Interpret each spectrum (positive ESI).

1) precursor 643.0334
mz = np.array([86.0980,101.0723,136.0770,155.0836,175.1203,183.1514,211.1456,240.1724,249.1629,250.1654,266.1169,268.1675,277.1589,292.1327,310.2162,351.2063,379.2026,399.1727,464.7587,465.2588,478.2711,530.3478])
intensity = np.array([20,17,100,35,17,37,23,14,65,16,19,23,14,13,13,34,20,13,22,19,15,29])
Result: Fragments with one fitting formula: 101.0723 C4H9N2O+, 86.0980 C5H12N+. Often a marker: 86.0980 (leucine or isoleucine immonium); isomers are possible. Elutes at 232 s.

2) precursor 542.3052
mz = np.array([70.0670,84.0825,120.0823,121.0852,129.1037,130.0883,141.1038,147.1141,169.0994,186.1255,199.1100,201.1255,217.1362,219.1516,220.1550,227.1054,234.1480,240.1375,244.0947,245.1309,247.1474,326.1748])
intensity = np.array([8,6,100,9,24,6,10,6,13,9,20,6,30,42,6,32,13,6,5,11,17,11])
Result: Fragments with one fitting formula: 130.0883 C6H12NO2+, 84.0825 C5H10N+, 70.0670 C4H8N+. Elutes at 235 s.

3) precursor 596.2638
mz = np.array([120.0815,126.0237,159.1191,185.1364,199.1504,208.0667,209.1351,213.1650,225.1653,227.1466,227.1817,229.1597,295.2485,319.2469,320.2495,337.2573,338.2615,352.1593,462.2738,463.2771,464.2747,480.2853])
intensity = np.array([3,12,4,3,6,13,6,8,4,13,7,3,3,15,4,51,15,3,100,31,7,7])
assignment = ["","C2H8NO3S+","C9H19S+","","","","","","","C13H23OS+","","","","","","","","","","","",""]
Result: [M+H]+ of C26H45NO10S2; a weak lead is 3-Sulfocholyltaurine, CC(CCC(=O)NCCS(=O)(=O)O)C1CCC2C3C(O)CC4CC(OS(=O)(=O)O)CCC4(C)C3CC(O)C12C or something close to it. This scan alone may not settle the call. (p = 0.50). Elutes at 237 s.
Ranked candidates for C26H45NO10S2 [M+H]+: 3-Sulfocholyltaurine, CC(CCC(=O)NCCS(=O)(=O)O)C1CCC2C3C(O)CC4CC(OS(=O)(=O)O)CCC4(C)C3CC(O)C12C, p=18%; none of these, p=82%

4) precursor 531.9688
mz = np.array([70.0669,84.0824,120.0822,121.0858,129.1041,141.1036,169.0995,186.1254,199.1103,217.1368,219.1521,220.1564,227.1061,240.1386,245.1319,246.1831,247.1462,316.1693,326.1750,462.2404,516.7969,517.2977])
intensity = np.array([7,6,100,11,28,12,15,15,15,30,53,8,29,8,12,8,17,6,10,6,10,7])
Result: Fragments with one fitting formula: 129.1041 C6H13N2O+, 84.0824 C5H10N+, 70.0669 C4H8N+. Elutes at 240 s.

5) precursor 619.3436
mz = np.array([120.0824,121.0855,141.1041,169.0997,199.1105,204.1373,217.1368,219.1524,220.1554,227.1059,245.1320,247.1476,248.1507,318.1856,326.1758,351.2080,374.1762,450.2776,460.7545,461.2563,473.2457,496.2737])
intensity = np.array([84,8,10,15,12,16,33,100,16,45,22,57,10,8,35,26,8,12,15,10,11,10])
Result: Fragments with one fitting formula: 141.1041 C7H13N2O+. Elutes at 243 s.

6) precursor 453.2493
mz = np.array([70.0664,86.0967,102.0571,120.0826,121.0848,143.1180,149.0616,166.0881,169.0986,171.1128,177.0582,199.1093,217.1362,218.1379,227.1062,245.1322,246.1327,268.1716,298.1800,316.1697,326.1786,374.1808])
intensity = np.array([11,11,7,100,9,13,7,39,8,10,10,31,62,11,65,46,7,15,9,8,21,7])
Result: Ranked ion formulas (unconfirmed): C25H33N4O4+ (97% of fragment height). Fragments with one fitting formula: 86.0967 C5H12N+, 70.0664 C4H8N+. Elutes at 249 s.

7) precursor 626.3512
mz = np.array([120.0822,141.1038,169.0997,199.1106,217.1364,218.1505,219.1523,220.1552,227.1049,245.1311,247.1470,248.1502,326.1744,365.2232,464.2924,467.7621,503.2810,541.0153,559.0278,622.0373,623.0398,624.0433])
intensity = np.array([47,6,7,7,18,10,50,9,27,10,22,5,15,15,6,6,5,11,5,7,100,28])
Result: Ion formula probably C32H52NO11+. This scan alone may not settle the call. Much of the strong signal is not assigned to this ion. Elutes at 251 s.

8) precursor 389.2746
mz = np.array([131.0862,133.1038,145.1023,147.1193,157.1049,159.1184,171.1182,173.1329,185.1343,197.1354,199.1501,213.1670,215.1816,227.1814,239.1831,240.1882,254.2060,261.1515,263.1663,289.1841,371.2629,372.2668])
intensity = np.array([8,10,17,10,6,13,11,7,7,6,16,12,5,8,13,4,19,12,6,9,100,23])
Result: Ranked ion formulas (unconfirmed): C21H41O4S+ (100% of fragment height). Precursor loses H2O to 371.2629. Elutes at 272 s.

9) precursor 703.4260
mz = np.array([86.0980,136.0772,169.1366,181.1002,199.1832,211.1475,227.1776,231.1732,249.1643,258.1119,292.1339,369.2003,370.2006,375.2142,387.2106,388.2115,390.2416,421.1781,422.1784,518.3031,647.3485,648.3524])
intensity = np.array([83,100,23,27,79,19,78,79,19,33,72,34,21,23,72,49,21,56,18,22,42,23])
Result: Fragments with one fitting formula: 86.0980 C5H12N+. Often a marker: 86.0980 (leucine or isoleucine immonium); isomers are possible. Elutes at 281 s.

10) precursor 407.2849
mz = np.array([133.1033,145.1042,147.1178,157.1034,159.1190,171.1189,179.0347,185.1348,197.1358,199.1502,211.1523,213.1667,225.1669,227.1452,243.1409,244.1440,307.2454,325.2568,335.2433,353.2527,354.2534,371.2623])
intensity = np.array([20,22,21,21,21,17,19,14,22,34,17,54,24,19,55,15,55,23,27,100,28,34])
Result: Ion formula C24H39O5+; adduct and structure open. This scan alone may not settle the call. Elutes at 295 s.

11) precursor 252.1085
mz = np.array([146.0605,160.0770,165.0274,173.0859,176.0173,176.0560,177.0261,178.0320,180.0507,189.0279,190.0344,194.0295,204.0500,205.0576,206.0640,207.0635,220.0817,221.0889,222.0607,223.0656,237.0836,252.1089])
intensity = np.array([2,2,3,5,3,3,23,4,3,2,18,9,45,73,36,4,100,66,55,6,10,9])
assignment = ["","","","","","","","","","","C10H8NOS+","C9H8NO2S+","C11H10NOS+","","C11H12NOS+","","C12H14NOS+","","C11H12NO2S+","","",""]
Result: Ion formula probably C13H18NO2S+. This scan alone may not settle the call. (p = 0.76). Elutes at 302 s.

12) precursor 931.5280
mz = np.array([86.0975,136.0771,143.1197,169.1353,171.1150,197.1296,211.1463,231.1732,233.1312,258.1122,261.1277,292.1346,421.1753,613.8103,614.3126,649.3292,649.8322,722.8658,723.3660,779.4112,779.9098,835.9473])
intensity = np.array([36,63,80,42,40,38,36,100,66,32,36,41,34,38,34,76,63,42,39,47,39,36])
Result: Fragments with one fitting formula: 143.1197 C7H15N2O+, 86.0975 C5H12N+. Often a marker: 86.0975 (leucine or isoleucine immonium); isomers are possible. Elutes at 305 s.

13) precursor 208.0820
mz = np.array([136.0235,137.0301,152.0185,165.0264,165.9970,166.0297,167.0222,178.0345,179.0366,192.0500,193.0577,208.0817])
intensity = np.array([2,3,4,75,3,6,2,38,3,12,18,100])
assignment = ["","","C7H6NOS+","","","","","","","C10H10NOS+","","precursor"]
Result: Likely formula C11H13NOS ([M+H]+, ion C11H14NOS+). This scan alone may not settle the call. (p = 0.84). Elutes at 307 s.

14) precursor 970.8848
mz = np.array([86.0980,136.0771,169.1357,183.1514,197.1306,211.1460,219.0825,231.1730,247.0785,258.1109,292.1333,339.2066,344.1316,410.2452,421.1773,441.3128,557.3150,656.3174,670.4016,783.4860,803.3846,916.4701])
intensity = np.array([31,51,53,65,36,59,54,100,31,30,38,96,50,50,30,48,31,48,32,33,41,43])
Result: Fragments with one fitting formula: 169.1357 C9H17N2O+, 86.0980 C5H12N+. Often a marker: 86.0980 (leucine or isoleucine immonium); isomers are possible. Elutes at 310 s.

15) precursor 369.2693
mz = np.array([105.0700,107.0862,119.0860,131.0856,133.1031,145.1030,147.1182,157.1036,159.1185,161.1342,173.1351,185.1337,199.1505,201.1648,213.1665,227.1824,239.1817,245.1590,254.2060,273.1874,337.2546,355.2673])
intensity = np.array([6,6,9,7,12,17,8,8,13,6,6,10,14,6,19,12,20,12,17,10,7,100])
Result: Fragments with one fitting formula: 107.0862 C8H11+. Elutes at 313 s.

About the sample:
Source: Mus musculus
Mass spectrometer: impact
Method: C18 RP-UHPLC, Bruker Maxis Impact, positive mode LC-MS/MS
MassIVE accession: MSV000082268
